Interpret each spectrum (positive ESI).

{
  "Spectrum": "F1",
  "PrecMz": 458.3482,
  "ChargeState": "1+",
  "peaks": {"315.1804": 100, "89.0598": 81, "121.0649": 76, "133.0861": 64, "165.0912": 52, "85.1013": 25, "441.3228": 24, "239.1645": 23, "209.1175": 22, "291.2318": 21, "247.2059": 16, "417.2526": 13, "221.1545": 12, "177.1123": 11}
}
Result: [M+NH4]+ of C25H44O6; a weak lead is CCCCCCCCCc1ccc(OCCOCCOCCOCCOCCO)cc1 or something close to it. Class: Benzene and substituted derivatives. Observed at 642 s.
Assigned peaks: 441.3228 C25H45O6+ loss of NH3 | 315.1804 C16H27O6+ | 247.2059 C17H27O+ | 239.1645 C14H23O3+ | 221.1545 C14H21O2+ | 209.1175 C12H17O3+ | 165.0912 C10H13O2+ | 121.0649 C8H9O+ | 85.1013 C6H13+
Structure candidates for C25H44O6 [M+NH4]+, most likely first: CCCCCCC(C)(C)c1ccc(OCCOCCOCCOCCOCCO)cc1: 28% | CCCCCCCCCc1ccc(OCCOCCOCCOCCOCCO)cc1: 14% | not listed: 58%

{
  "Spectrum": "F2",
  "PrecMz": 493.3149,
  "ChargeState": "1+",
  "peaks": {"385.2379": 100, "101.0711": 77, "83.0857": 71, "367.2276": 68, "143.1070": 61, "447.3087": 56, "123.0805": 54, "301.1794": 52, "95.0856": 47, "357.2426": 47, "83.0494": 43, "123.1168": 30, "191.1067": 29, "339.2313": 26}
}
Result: Best ion formula, uncertain: C28H45O7+. A better scan would help confirm this. Observed at 643 s.
Assigned peaks: 357.2426 C23H33O3+ | 301.1794 C19H25O3+ | 191.1067 C12H15O2+ | 143.1070 C8H15O2+ | 123.0805 C8H11O+ | 95.0856 C7H11+ | 83.0857 C6H11+ | 83.0494 C5H7O+

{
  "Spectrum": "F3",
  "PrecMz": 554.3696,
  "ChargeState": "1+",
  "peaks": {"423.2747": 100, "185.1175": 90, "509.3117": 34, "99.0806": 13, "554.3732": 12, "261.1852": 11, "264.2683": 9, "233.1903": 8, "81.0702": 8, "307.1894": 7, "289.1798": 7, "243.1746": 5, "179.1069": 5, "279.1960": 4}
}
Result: Formula candidates: C30H52NO8+, score 0.80. If C30H52NO8+: peaks explained: 509.3117 C28H45O8+, 423.2747 C24H39O6+, 307.1894 C18H27O4+, 289.1798 C18H25O3+, 279.1960 C17H27O3+, 264.2683 C18H34N+, 261.1852 C17H25O2+, 243.1746 C17H23O+, 233.1903 C16H25O+, 185.1175 C10H17O3+, 179.1069 C11H15O2+, 99.0806 C6H11O+, 81.0702 C6H9+. Precursor loses C2H7N to 509.3117. Observed at 645 s.

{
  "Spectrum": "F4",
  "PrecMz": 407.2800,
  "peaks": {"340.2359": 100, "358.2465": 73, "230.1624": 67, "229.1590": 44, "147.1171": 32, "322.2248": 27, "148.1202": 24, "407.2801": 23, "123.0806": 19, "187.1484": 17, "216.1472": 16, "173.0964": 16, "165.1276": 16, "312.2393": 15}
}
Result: Best ion formula, uncertain: C24H39O5+. Another ion of the same compound would help confirm this. Much of the strong signal is not assigned to this ion. Observed at 645 s.

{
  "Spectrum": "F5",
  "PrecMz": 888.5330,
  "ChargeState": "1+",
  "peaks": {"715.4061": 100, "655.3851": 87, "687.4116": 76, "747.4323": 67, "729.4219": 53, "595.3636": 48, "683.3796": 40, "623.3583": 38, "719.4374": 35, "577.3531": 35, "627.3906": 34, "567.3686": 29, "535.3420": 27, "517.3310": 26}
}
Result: Unknown. Observed at 650 s.

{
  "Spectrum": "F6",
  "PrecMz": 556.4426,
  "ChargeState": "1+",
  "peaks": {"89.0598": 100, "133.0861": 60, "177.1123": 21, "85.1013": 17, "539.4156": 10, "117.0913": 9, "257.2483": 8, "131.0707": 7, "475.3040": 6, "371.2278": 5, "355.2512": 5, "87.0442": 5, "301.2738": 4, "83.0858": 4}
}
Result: [M+NH4]+ of C28H58O9; a weak lead is Octaethylene glycol monododecyl ether, CCCCCCCCCCCCOCCOCCOCCOCCOCCOCCOCCOCCO or something close to it. Observed at 652 s.
Assigned peaks: 539.4156 C28H59O9+ loss of NH3 | 371.2278 C16H35O9+ | 301.2738 C18H37O3+ | 257.2483 C16H33O2+ | 177.1123 C8H17O4+ | 133.0861 C6H13O3+ | 131.0707 C6H11O3+ | 117.0913 C6H13O2+ | 89.0598 C4H9O2+ | 87.0442 C4H7O2+ | 85.1013 C6H13+
Structure candidates for C28H58O9 [M+NH4]+, most likely first: Octaethylene glycol monododecyl ether, CCCCCCCCCCCCOCCOCCOCCOCCOCCOCCOCCOCCO: 57% | not listed: 43%

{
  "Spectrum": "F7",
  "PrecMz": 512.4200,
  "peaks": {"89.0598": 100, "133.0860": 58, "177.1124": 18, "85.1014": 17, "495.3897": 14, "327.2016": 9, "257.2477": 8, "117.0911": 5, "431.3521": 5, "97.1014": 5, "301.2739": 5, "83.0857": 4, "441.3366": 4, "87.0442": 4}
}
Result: Small ions: 133.0860 C6H13O3+, 117.0911 C6H13O2+, 89.0598 C4H9O2+, 85.1014 C6H13+. Observed at 652 s.

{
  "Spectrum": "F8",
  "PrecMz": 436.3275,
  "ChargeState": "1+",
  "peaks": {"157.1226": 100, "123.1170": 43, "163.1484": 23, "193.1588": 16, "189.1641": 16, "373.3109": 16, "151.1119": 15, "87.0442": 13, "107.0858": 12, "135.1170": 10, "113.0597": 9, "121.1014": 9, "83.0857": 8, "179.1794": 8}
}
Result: Ion C22H46NO7+, likely [M+NH4]+ of C22H42O7; structure open. A better scan would help confirm this. Observed at 652 s.
Assigned peaks: 193.1588 C13H21O+ | 189.1641 C14H21+ | 179.1794 C13H23+ | 163.1484 C12H19+ | 157.1226 C9H17O2+ | 113.0597 C6H9O2+ | 107.0858 C8H11+ | 87.0442 C4H7O2+ | 83.0857 C6H11+

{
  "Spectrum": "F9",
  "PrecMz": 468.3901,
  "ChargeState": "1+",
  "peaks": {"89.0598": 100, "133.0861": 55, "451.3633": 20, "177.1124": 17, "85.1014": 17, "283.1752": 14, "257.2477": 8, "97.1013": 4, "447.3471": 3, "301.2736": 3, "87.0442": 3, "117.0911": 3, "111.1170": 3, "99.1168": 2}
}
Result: Ion C24H54NO7+, likely [M+NH4]+ of C24H50O7; structure open. Class: Organooxygen compounds. Observed at 653 s.
Assigned peaks: 451.3633 C24H51O7+ loss of NH3 | 283.1752 C12H27O7+ | 257.2477 C16H33O2+ | 85.1014 C6H13+
Structure candidates for C24H50O7 [M+NH4]+, most likely first: Hexaethylene glycol monododecyl ether, CCCCCCCCCCCCOCCOCCOCCOCCOCCOCCO: 38% | CCCCCCCCCCC(C)OCCOCCOCCOCCOCCOCCO (in silico): 5% | not listed: 57%

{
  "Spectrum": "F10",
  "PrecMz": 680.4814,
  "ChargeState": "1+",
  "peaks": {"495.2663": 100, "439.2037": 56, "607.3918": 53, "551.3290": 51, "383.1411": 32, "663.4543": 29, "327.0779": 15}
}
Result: Likely Tris(2,4-di-tert-butylphenyl)phosphate, CC(C)(C)c1ccc(OP(=O)(Oc2ccc(C(C)(C)C)cc2C(C)(C)C)Oc2ccc(C(C)(C)C)cc2C(C)(C)C)c(C(C)(C)C)c1 (C42H63O4P, [M+NH4]+). Observed at 654 s.
Assigned peaks: 663.4543 C42H64O4P+ loss of NH3 | 607.3918 C38H56O4P+ loss of C4H11N | 551.3290 C34H48O4P+ | 495.2663 C30H40O4P+ | 439.2037 C26H32O4P+ | 383.1411 C22H24O4P+ | 327.0779 C18H16O4P+
Structure candidates for C42H63O4P [M+NH4]+, most likely first: Tris(2,4-di-tert-butylphenyl)phosphate, CC(C)(C)c1ccc(OP(=O)(Oc2ccc(C(C)(C)C)cc2C(C)(C)C)Oc2ccc(C(C)(C)C)cc2C(C)(C)C)c(C(C)(C)C)c1: 76% | not listed: 24%

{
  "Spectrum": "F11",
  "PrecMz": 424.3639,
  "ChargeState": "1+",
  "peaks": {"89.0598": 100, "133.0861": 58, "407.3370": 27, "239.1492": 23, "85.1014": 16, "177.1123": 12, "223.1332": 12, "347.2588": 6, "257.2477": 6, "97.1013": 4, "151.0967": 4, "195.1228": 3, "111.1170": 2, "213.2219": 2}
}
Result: [M+NH4]+ of C22H46O6; probably Laureth-5, CCCCCCCCCCCCOCCOCCOCCOCCOCCO or a near isomer. Observed at 654 s.
Assigned peaks: 407.3370 C22H47O6+ loss of NH3 | 239.1492 C10H23O6+ | 97.1013 C7H13+ | 85.1014 C6H13+
Structure candidates for C22H46O6 [M+NH4]+, most likely first: Laureth-5, CCCCCCCCCCCCOCCOCCOCCOCCOCCO: 82% | not listed: 18%

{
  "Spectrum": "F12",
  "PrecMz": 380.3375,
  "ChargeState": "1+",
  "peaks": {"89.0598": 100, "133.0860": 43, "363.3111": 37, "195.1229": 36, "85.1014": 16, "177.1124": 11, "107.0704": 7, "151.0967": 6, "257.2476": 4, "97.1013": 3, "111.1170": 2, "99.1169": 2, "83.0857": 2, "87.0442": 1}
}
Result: [M+NH4]+ of C20H42O5; probably 3,6,9,12-Tetraoxatetracosan-1-ol, CCCCCCCCCCCCOCCOCCOCCOCCO or a near isomer. Observed at 654 s.
Assigned peaks: 363.3111 C20H43O5+ loss of NH3 | 195.1229 C8H19O5+ | 107.0704 C4H11O3+ | 85.1014 C6H13+
Structure candidates for C20H42O5 [M+NH4]+, most likely first: 3,6,9,12-Tetraoxatetracosan-1-ol, CCCCCCCCCCCCOCCOCCOCCOCCO: 83% | 2-[2-[2-[2-(3-methylundecoxy)ethoxy]ethoxy]ethoxy]ethanol, CCCCCCCCC(C)CCOCCOCCOCCOCCO: 6% | not listed: 11%

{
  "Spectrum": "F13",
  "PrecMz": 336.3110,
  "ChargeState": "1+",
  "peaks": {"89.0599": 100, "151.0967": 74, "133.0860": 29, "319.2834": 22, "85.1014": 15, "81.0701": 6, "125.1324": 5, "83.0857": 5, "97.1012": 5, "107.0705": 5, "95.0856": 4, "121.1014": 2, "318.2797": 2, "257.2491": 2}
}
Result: [M+NH4]+ of C18H38O4; probably Triethylene Glycol Monododecyl Ether, CCCCCCCCCCCCOCCOCCOCCO or a near isomer. Class: Organooxygen compounds. Observed at 656 s.
Assigned peaks: 319.2834 C18H39O4+ loss of NH3 | 125.1324 C9H17+ | 107.0705 C4H11O3+ | 97.1012 C7H13+ | 85.1014 C6H13+ | 83.0857 C6H11+ | 81.0701 C6H9+
Structure candidates for C18H38O4 [M+NH4]+, most likely first: Triethylene Glycol Monododecyl Ether, CCCCCCCCCCCCOCCOCCOCCO: 72% | 2-[2-[2-(10-methylundecoxy)ethoxy]ethoxy]ethanol, CC(C)CCCCCCCCCOCCOCCOCCO: 6% | 2-[2-[2-(3-methylundecoxy)ethoxy]ethoxy]ethanol, CCCCCCCCC(C)CCOCCOCCOCCO: 5% | 2-[2-[2-(9-methylundecoxy)ethoxy]ethoxy]ethanol, CCC(C)CCCCCCCCOCCOCCOCCO: 4% | 2-[2-[2-(5-methylundecoxy)ethoxy]ethoxy]ethanol, CCCCCCC(C)CCCCOCCOCCOCCO: 3% | not listed: 10%

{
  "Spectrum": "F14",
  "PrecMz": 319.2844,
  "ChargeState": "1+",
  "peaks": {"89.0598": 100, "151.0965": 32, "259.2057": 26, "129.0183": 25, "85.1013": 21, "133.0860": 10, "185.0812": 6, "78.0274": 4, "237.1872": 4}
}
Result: [M+H]+ of C18H38O4; probably Triethylene Glycol Monododecyl Ether, CCCCCCCCCCCCOCCOCCOCCO or a near isomer. Class: Organooxygen compounds. Observed at 656 s.
Assigned peaks: 85.1013 C6H13+
Structure candidates for C18H38O4 [M+H]+, most likely first: Triethylene Glycol Monododecyl Ether, CCCCCCCCCCCCOCCOCCOCCO: 77% | not listed: 23%

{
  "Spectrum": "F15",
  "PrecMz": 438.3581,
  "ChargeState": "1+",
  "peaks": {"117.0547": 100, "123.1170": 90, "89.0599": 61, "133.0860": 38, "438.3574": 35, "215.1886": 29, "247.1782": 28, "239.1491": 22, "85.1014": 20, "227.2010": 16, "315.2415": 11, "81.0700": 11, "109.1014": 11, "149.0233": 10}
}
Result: Best ion formula, uncertain: C26H48NO4+. Observed at 656 s.
Assigned peaks: 438.3574 C26H48NO4+ (precursor) | 227.2010 C14H27O2+ | 149.0233 C8H5O3+ | 117.0547 C5H9O3+ | 109.1014 C8H13+ | 85.1014 C6H13+ | 81.0700 C6H9+

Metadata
Source given for the study: environmental samples
MS platform: Q Exactive
Material: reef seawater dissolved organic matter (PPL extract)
Extract: solid-phase extraction (PPL)
Setting: coral reef, Moorea
Data set: Environmental Metabolomics from coral reef DOM from Moorea
Tags: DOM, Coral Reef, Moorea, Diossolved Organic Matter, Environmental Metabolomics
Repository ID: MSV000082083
